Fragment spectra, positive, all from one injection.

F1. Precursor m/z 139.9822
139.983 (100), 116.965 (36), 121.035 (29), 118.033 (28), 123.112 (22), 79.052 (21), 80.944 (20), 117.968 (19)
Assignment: Likely inorganic or metal-containing ion. A better scan would help confirm this. Estimated probability 0.72. RT = 102 s

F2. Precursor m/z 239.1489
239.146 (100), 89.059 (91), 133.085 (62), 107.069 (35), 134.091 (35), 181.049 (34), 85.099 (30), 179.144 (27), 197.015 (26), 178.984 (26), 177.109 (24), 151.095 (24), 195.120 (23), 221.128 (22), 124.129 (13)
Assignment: Fragments with one fitting formula: 107.069 C4H11O3+, 89.059 C4H9O2+. Possible markers: 89.059 (polyethylene glycol unit). Candidate ion formulas, none certain: C10H23O6+, score 0.10. RT = 117 s

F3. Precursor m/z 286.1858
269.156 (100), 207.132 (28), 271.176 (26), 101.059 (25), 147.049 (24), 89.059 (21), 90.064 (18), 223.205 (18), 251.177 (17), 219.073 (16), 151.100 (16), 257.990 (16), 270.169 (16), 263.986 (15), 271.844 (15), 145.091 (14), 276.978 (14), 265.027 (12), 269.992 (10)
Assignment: Candidate ion formulas, none certain: C15H28NO2S+, score 0.12. RT = 108 s

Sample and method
Study organism: Homo sapiens
Instrument: maXis
Preparation in this study: Products extracted in 50:50 ethanol/water, dried, resuspended with internal standards (fluconazole, amitriptyline); UPLC C18 column, maXis Q-TOF, positive ESI, data-dependent MS/MS, m/z 80-2000.
Material: personal beauty product
Method: UPLC-Q-TOF maXis positive mode
Project: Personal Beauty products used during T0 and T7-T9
